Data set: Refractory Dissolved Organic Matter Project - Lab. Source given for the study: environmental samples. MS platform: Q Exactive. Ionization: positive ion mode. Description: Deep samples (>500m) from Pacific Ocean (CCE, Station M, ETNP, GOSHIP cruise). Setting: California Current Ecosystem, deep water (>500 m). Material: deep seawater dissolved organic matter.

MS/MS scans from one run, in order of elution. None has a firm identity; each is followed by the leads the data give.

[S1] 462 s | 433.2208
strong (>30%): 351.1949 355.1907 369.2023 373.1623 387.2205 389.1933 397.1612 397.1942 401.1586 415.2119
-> The ion is C24H33O7+.

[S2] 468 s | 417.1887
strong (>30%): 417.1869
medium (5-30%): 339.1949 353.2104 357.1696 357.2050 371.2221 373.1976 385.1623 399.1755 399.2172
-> Mass differences fit CH4O to 385.1623, CO2 to 373.1976.

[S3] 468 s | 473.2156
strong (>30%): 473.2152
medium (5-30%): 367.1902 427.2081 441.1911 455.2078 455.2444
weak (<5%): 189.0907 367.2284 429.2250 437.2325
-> Best ion formula, uncertain: C26H33O8+.

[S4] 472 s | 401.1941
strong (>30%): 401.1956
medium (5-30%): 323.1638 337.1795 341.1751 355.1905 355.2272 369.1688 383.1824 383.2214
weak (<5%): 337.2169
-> Reads as metal adduct ion.

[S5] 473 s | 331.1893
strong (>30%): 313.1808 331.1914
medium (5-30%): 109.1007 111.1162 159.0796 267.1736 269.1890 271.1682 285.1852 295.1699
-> Mass differences fit C2H4O2 to 271.1682, CH2O2 + H2O to 267.1736. Low-mass fragments fit 111.1162 C8H15+, 109.1007 C8H13+.

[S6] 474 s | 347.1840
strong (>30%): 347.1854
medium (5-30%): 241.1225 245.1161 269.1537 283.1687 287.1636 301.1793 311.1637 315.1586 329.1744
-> Likely formula C20H26O5 ([M+H]+, ion C20H27O5+).
Annotated peaks: m/z 245.1161 C15H17O3+; m/z 283.1687 C19H23O2+ loss of CH2O2 + H2O; m/z 287.1636 C18H23O3+ loss of C2H4O2; m/z 301.1793 C19H25O3+ loss of CH2O2; m/z 311.1637 C20H23O3+ loss of 2 H2O; m/z 315.1586 C19H23O4+ loss of CH4O; m/z 347.1854 C20H27O5+ (precursor)

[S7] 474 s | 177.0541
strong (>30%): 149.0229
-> [M+H-H2O]+ of C10H10O4; best candidate, uncertain: Monoethyl phthalate, CCOC(=O)c1ccccc1C(=O)O.
Annotated peaks: m/z 149.0229 C8H5O3+ loss of C2H4
Structure candidates for C10H10O4 [M+H-H2O]+, most likely first: Monoethyl phthalate, CCOC(=O)c1ccccc1C(=O)O (0.63); other (0.37)

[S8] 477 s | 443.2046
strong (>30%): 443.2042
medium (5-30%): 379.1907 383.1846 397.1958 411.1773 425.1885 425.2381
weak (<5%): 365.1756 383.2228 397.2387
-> Best ion formula, uncertain: C25H31O7+. This scan alone may not settle the call.

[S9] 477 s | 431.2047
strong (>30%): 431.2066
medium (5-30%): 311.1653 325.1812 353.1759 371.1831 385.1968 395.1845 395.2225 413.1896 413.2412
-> Best ion formula, uncertain: C24H31O7+. This scan alone may not settle the call.

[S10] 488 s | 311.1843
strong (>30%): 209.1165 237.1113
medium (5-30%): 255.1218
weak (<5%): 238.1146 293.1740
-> Likely formula C17H26O5 ([M+H]+, ion C17H27O5+).
Annotated peaks: m/z 209.1165 C12H17O3+; m/z 237.1113 C13H17O4+ loss of C4H10O; m/z 255.1218 C13H19O5+ loss of C4H8

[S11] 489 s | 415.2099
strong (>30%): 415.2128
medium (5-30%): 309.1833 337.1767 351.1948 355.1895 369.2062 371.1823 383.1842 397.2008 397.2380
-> No confident match or formula.

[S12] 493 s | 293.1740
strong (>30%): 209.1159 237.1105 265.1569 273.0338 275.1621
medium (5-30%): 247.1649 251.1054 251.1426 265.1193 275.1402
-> Likely formula C17H24O4 ([M+H]+, ion C17H25O4+).

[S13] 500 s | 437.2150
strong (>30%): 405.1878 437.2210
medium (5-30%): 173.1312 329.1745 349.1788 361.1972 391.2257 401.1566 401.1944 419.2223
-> Mass differences fit CH4O to 405.1878.

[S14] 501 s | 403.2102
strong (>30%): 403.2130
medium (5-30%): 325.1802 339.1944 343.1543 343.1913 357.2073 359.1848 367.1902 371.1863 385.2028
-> Mass differences fit CH2O2 + H2O to 339.1944.

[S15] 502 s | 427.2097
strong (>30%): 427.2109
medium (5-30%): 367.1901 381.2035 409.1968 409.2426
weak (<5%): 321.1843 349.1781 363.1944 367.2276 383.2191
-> Best ion formula, uncertain: C25H31O6+. Another ion of the same compound would help confirm this.
Annotated peaks: m/z 321.1843 C22H25O2+; m/z 349.1781 C23H25O3+ loss of C2H6O3; m/z 363.1944 C24H27O3+ loss of CH2O2 + H2O; m/z 381.2035 C24H29O4+ loss of CH2O2; m/z 383.2191 C24H31O4+ loss of CO2; m/z 427.2109 C25H31O6+ (precursor)

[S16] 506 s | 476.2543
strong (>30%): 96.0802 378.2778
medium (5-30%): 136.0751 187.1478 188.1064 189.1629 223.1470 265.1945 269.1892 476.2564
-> Mass differences fit H3PO4 to 378.2778. Low-mass fragments fit 136.0751 C8H10NO+, 96.0802 C6H10N+. Formula candidates: C26H39NO5P+ 0.09.

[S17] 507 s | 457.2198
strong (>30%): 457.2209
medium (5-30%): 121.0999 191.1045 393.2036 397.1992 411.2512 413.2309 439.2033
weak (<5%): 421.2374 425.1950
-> Best ion formula, uncertain: C26H33O7+. This scan alone may not settle the call.
Annotated peaks: m/z 121.0999 C9H13+; m/z 393.2036 C25H29O4+ loss of CH2O2 + H2O; m/z 397.1992 C24H29O5+ loss of C2H4O2; m/z 413.2309 C25H33O5+ loss of CO2; m/z 425.1950 C25H29O6+ loss of CH4O; m/z 457.2209 C26H33O7+ (precursor)
Structure candidates for C26H32O7 [M+H]+, most likely first: Berkeleydione, C=C1C2(C)CC3C(C)=C4CC(=O)OC(C)(C)C4=CCC3(C)C1(C(=O)OC)C(=O)C(C)(O)C2=O (0.15); other (0.85)

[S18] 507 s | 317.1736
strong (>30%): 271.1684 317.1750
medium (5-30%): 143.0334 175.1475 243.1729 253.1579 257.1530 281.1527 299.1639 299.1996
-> Likely formula C19H24O4 ([M+H]+, ion C19H25O4+).
Annotated peaks: m/z 143.0334 C6H7O4+; m/z 175.1475 C13H19+; m/z 243.1729 C17H23O+ loss of C2H2O3; m/z 253.1579 C18H21O+ loss of CH2O2 + H2O; m/z 257.1530 C17H21O2+ loss of C2H4O2; m/z 271.1684 C18H23O2+ loss of CH2O2; m/z 281.1527 C19H21O2+ loss of 2 H2O; m/z 317.1750 C19H25O4+ (precursor)

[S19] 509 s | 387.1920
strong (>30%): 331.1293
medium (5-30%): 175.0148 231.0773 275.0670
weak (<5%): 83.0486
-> Mass differences fit C4H8 to 331.1293. Formula candidates: C19H32O6P+ 0.46.

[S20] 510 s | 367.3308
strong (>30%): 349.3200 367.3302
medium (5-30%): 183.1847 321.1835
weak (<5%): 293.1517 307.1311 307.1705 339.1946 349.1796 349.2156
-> Best ion formula, uncertain: C22H43N2O2+.
Annotated peaks: m/z 183.1847 C11H23N2+; m/z 349.3200 C22H41N2O+ loss of H2O; m/z 367.3302 C22H43N2O2+ (precursor)

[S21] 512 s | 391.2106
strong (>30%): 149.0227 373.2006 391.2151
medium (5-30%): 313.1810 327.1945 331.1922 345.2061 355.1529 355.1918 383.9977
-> Mass differences fit CH2O2 + H2O to 327.1945.

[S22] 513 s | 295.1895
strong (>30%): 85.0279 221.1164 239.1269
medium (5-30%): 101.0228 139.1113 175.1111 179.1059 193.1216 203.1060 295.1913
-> Likely formula C17H26O4 ([M+H]+, ion C17H27O4+).
Annotated peaks: m/z 85.0279 C4H5O2+; m/z 101.0228 C4H5O3+; m/z 139.1113 C9H15O+; m/z 175.1111 C12H15O+; m/z 179.1059 C11H15O2+; m/z 193.1216 C12H17O2+; m/z 221.1164 C13H17O3+ loss of C4H10O; m/z 239.1269 C13H19O4+ loss of C4H8; m/z 295.1913 C17H27O4+ (precursor)

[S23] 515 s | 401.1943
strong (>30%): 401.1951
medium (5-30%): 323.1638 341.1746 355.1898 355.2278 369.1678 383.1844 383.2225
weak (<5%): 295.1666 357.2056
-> Reads as metal adduct ion.

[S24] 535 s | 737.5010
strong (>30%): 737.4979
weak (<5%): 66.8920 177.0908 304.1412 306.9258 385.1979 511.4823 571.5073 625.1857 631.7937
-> The ion is C36H74NaO13+. Another ion of the same compound would help confirm this.

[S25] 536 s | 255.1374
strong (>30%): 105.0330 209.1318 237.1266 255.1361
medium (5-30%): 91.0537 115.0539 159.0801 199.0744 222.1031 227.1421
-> The ion is C17H19O2+. This scan alone may not settle the call.
Annotated peaks: m/z 91.0537 C7H7+; m/z 105.0330 C7H5O+; m/z 115.0539 C9H7+; m/z 159.0801 C11H11O+ loss of C6H8O; m/z 199.0744 C13H11O2+ loss of C4H8; m/z 209.1318 C16H17+ loss of CH2O2; m/z 222.1031 C16H14O+•; m/z 227.1421 C16H19O+ loss of CO; m/z 237.1266 C17H17O+ loss of H2O; m/z 255.1361 C17H19O2+ (precursor)

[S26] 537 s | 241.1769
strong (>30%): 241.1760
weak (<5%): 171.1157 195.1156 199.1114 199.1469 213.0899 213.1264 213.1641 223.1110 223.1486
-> The ion is C12H26NaO3+. Another ion of the same compound would help confirm this.

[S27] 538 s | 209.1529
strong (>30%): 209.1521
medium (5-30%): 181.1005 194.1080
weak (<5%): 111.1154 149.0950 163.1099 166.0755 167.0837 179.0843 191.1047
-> The ion is C13H21O2+. This scan alone may not settle the call.

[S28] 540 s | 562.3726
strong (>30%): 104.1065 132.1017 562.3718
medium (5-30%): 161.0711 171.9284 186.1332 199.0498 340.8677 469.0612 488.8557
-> [M+H]+ of C32H51NO7; probably LDGCC 22:6, CCC=CCC=CCC=CCC=CCC=CCC=CCCC(=O)OCC(O)COC(OCC[N+](C)(C)C)C(=O)[O-] or a near isomer.
Annotated peaks: m/z 104.1065 C5H14NO+; m/z 132.1017 C6H14NO2+; m/z 562.3718 C32H52NO7+ (precursor)
Structure candidates for C32H51NO7 [M+H]+, most likely first: LDGCC 22:6, CCC=CCC=CCC=CCC=CCC=CCC=CCCC(=O)OCC(O)COC(OCC[N+](C)(C)C)C(=O)[O-] (0.38); other (0.62)

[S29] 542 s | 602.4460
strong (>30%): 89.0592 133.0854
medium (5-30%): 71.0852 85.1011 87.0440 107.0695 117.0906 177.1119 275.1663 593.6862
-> [M+NH4]+ of C29H60O11; best candidate, uncertain: CCCCCCCCCOCCOCCOCCOCCOCCOCCOCCOCCOCCOCCO. Class: Organooxygen compounds.
Annotated peaks: m/z 71.0852 C5H11+; m/z 85.1011 C6H13+; m/z 87.0440 C4H7O2+; m/z 89.0592 C4H9O2+; m/z 107.0695 C4H11O3+; m/z 117.0906 C6H13O2+; m/z 133.0854 C6H13O3+; m/z 177.1119 C8H17O4+
Structure candidates for C29H60O11 [M+NH4]+, most likely first: CCCCCCCCCOCCOCCOCCOCCOCCOCCOCCOCCOCCOCCO (0.56); other (0.44)

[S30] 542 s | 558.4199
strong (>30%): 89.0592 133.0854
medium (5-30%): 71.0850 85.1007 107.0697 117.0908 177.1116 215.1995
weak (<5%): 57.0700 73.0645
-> [M+NH4]+ of C27H56O10; best candidate, uncertain: CCCCCCCCCOCCOCCOCCOCCOCCOCCOCCOCCOCCO. Class: Organooxygen compounds.
Annotated peaks: m/z 57.0700 C4H9+; m/z 71.0850 C5H11+; m/z 73.0645 C4H9O+; m/z 85.1007 C6H13+; m/z 89.0592 C4H9O2+; m/z 107.0697 C4H11O3+; m/z 117.0908 C6H13O2+; m/z 133.0854 C6H13O3+; m/z 177.1116 C8H17O4+; m/z 215.1995 C13H27O2+
Structure candidates for C27H56O10 [M+NH4]+, most likely first: CCCCCCCCCOCCOCCOCCOCCOCCOCCOCCOCCOCCO (0.53); other (0.47)
